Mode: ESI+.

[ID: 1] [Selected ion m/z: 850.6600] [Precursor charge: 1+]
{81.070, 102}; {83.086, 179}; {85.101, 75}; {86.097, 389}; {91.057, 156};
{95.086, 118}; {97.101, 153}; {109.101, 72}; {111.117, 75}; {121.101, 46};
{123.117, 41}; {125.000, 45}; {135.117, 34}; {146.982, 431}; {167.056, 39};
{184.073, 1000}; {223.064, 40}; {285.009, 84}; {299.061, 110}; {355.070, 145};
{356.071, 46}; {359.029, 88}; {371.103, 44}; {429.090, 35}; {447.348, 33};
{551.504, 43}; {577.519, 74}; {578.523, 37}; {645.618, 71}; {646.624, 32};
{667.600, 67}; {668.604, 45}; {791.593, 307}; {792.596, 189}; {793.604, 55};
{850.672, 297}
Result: A weak lead: PC O-42:5, C50H92NO7P, [M+H]+. Confidence 0.67. It comes off at 503 s.
Assigned peaks: 850.672 = C50H93NO7P+ precursor; 793.604 = C47H86O7P+; 792.596 = C46H83NO7P+; 791.593 = C47H84O7P+; 645.618 = C43H81O3+; 577.519 = C37H69O4+; 551.504 = C35H67O4+; 184.073 = C5H15NO4P+; 125.000 = C2H6O4P+; 123.117 = C9H15+; 121.101 = C9H13+; 111.117 = C8H15+; 109.101 = C8H13+; 97.101 = C7H13+; 95.086 = C7H11+; 86.097 = C5H12N+; 85.101 = C6H13+; 83.086 = C6H11+; 81.070 = C6H9+

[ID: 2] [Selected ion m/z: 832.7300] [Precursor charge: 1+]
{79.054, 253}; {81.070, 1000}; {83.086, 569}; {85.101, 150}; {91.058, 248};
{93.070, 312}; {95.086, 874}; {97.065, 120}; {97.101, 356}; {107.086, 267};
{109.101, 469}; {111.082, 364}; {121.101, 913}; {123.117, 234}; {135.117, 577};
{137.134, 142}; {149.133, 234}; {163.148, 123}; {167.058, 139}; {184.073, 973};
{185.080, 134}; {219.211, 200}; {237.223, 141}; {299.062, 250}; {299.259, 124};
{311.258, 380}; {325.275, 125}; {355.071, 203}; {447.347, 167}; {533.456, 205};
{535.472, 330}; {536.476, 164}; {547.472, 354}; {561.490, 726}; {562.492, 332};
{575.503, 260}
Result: Low-mass fragments fit 149.133 C11H17+, 137.134 C10H17+, 111.082 C7H11O+, 97.101 C7H13+, 85.101 C6H13+, 83.086 C6H11+. It comes off at 508 s.

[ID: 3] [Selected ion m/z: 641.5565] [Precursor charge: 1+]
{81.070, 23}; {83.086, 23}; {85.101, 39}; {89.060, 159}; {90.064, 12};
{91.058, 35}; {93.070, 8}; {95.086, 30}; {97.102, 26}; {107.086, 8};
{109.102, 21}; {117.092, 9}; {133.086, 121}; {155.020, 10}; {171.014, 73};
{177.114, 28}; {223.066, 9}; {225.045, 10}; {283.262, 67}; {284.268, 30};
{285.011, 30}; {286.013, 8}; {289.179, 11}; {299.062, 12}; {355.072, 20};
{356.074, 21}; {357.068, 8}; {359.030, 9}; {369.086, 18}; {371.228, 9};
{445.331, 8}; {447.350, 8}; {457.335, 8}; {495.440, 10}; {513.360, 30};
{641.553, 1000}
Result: Low-mass fragments fit 109.102 C8H13+, 97.102 C7H13+, 95.086 C7H11+, 89.060 C4H9O2+, 85.101 C6H13+, 83.086 C6H11+, 81.070 C6H9+. Commonly read as 89.060 (polyethylene glycol unit), though other structures fit. It comes off at 504 s.

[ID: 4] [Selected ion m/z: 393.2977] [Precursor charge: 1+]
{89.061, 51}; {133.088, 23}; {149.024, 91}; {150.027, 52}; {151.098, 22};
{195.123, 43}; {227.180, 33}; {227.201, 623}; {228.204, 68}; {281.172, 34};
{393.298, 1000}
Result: Ion formula probably C22H42NaO4+. Confidence 0.76. It comes off at 507 s.
Candidates for C22H42O4 [M+Na]+, with the chance of each: Di(2-ethylhexyl) adipate, CCCCC(CC)COC(=O)CCCCC(=O)OCC(CC)CCCC 0.06; Dioctyl adipate, CCCCCCCCOC(=O)CCCCC(=O)OCCCCCCCC 0.04; something else 0.90
Assigned peaks: 393.298 = C22H42NaO4+ precursor; 281.172 = C14H26NaO4+; 227.201 = C14H27O2+

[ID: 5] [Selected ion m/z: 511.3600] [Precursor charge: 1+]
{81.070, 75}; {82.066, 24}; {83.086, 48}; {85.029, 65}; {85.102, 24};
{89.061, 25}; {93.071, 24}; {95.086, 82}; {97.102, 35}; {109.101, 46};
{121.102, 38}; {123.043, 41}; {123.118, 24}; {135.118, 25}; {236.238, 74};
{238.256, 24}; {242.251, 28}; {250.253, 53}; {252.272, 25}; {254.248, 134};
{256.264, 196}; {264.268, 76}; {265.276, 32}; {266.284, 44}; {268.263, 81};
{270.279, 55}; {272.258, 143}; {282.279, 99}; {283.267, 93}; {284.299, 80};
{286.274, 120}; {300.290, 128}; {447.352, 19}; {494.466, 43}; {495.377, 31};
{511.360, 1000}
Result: Low-mass fragments fit 135.118 C10H15+, 123.118 C9H15+, 121.102 C9H13+, 97.102 C7H13+, 93.071 C7H9+, 89.061 C4H9O2+, 85.102 C6H13+, 83.086 C6H11+, 82.066 C5H8N+. It comes off at 501 s.

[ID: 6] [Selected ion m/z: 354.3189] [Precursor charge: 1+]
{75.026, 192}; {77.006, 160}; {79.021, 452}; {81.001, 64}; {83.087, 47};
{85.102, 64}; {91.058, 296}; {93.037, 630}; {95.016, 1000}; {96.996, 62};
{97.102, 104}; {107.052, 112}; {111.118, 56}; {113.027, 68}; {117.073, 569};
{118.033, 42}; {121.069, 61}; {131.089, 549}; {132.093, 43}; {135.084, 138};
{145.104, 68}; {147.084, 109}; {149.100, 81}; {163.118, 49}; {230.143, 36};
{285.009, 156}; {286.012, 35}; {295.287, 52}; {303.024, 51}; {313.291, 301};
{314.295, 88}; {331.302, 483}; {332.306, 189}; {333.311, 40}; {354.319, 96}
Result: Low-mass fragments fit 111.118 C8H15+, 97.102 C7H13+, 85.102 C6H13+. It comes off at 507 s.

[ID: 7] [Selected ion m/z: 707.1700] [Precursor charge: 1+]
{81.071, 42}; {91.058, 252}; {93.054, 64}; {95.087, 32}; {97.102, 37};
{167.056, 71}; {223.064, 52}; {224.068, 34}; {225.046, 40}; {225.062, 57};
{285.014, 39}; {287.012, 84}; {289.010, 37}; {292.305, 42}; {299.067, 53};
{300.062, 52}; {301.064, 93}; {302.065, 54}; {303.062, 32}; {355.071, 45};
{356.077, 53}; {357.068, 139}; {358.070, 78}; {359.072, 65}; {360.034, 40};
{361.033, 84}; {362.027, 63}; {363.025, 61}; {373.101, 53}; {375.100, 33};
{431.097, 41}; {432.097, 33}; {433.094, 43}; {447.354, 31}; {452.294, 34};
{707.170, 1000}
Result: Low-mass fragments fit 97.102 C7H13+, 95.087 C7H11+, 93.054 C3H9O3+, 81.071 C6H9+. It comes off at 500 s.

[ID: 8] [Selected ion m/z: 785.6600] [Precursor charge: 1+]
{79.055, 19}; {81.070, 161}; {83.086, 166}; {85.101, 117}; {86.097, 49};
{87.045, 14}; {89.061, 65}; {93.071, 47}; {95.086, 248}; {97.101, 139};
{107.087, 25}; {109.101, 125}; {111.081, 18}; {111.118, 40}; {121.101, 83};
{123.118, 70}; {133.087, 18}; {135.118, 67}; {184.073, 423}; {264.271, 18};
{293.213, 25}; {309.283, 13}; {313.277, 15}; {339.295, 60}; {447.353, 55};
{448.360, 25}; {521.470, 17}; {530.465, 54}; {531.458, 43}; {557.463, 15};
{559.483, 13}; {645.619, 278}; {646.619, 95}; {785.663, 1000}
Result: Low-mass fragments fit 135.118 C10H15+, 123.118 C9H15+, 111.118 C8H15+, 107.087 C8H11+, 97.101 C7H13+, 93.071 C7H9+, 89.061 C4H9O2+, 86.097 C5H12N+, 85.101 C6H13+, 83.086 C6H11+. Commonly read as 89.061 (polyethylene glycol unit), though other structures fit. It comes off at 499 s.

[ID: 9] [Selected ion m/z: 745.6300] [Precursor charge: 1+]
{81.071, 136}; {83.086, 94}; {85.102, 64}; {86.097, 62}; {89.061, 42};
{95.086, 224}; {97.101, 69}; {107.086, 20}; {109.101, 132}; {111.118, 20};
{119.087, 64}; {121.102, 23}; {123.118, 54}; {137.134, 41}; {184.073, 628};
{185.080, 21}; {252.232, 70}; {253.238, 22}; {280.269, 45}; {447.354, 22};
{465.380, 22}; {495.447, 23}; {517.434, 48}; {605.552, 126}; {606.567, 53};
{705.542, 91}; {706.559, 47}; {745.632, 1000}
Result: Low-mass fragments fit 137.134 C10H17+, 123.118 C9H15+, 97.101 C7H13+, 89.061 C4H9O2+, 86.097 C5H12N+, 85.102 C6H13+, 83.086 C6H11+, 81.071 C6H9+. It comes off at 504 s.

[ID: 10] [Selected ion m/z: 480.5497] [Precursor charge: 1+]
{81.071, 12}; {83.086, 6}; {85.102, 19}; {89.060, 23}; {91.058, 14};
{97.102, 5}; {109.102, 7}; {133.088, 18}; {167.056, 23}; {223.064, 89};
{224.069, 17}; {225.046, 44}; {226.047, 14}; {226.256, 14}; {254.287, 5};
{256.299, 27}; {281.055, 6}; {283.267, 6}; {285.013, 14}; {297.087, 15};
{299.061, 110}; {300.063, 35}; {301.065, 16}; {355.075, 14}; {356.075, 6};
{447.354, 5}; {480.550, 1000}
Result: Likely siloxane background ion. Confidence 0.95. It comes off at 512 s.

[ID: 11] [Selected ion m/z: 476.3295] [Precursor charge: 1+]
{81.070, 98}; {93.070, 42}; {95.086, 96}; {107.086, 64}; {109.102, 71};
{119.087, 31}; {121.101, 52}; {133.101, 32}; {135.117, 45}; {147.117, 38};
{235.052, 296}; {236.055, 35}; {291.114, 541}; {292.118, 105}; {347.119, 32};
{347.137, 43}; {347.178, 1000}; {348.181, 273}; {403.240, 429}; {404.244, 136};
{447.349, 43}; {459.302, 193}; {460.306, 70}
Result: Ion formula probably C28H47NO3P+. Confidence 0.81. It comes off at 512 s.
Candidates for C28H43O3P [M+NH4]+, with the chance of each: bis(2,4-ditert-butylphenyl) hydrogen phosphite, CC(C)(C)c1ccc(OP(O)Oc2ccc(C(C)(C)C)cc2C(C)(C)C)c(C(C)(C)C)c1 0.57; something else 0.43
Assigned peaks: 459.302 = C28H44O3P+; 403.240 = C24H36O3P+; 347.178 = C20H28O3P+; 291.114 = C16H20O3P+; 135.117 = C10H15+; 121.101 = C9H13+; 109.102 = C8H13+; 107.086 = C8H11+; 95.086 = C7H11+; 93.070 = C7H9+; 81.070 = C6H9+

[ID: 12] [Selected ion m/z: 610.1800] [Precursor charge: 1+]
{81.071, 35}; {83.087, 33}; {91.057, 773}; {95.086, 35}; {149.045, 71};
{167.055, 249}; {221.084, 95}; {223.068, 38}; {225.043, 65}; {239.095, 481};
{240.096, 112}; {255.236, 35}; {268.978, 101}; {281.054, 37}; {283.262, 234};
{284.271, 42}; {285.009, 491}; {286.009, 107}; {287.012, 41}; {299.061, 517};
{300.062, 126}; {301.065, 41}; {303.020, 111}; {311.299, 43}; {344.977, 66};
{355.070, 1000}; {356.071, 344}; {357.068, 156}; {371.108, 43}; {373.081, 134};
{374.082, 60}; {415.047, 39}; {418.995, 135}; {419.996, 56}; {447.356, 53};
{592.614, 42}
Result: Likely siloxane background ion. Confidence 0.95. It comes off at 503 s.

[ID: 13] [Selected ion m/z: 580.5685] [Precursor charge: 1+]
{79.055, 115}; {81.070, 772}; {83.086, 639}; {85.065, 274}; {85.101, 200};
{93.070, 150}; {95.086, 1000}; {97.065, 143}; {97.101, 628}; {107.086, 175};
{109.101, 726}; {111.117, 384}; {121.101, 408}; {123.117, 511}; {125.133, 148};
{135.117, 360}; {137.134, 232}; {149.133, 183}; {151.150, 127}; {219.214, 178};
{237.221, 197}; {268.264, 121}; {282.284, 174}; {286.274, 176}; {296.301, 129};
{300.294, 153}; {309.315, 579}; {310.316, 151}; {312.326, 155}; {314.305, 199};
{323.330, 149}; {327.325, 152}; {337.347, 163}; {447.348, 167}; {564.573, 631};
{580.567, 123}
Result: Low-mass fragments fit 149.133 C11H17+, 125.133 C9H17+, 111.117 C8H15+, 97.101 C7H13+, 85.101 C6H13+, 83.086 C6H11+, 79.055 C6H7+. Candidate ion formulas, none certain: C37H74NO3+, score 0.42. It comes off at 511 s.

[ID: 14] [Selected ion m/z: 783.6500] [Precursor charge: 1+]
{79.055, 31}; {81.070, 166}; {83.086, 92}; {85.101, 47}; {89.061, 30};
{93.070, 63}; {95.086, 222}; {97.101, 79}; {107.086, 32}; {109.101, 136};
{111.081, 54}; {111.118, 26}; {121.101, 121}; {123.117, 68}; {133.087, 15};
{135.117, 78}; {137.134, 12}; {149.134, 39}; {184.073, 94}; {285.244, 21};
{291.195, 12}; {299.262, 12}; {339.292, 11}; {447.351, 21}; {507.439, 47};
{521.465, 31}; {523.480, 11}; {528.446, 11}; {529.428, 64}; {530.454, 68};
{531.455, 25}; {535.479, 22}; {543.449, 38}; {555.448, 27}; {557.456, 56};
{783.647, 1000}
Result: Low-mass fragments fit 137.134 C10H17+, 111.118 C8H15+, 107.086 C8H11+, 97.101 C7H13+, 89.061 C4H9O2+, 85.101 C6H13+, 83.086 C6H11+, 79.055 C6H7+. It comes off at 503 s.

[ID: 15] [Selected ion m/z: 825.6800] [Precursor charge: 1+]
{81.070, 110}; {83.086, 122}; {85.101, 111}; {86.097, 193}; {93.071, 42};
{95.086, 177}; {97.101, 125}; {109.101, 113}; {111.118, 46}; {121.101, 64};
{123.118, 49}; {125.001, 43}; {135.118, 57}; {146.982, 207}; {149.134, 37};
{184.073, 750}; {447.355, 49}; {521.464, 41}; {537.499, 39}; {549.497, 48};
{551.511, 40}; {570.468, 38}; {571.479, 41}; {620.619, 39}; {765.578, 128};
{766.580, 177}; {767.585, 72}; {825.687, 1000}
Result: Low-mass fragments fit 135.118 C10H15+, 123.118 C9H15+, 111.118 C8H15+, 97.101 C7H13+, 93.071 C7H9+, 86.097 C5H12N+, 85.101 C6H13+, 83.086 C6H11+. It comes off at 508 s.

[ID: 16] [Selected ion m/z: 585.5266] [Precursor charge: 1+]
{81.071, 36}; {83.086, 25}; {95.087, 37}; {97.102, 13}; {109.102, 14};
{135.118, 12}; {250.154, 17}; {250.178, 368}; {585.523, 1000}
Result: Low-mass fragments fit 95.087 C7H11+, 83.086 C6H11+, 81.071 C6H9+. Candidate ion formulas, none certain: C34H69N2O5+, score 0.08. It comes off at 505 s.

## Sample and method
Instrument: Q Exactive
Run type: blank
Project: hair follicles propimycin detection
Keywords: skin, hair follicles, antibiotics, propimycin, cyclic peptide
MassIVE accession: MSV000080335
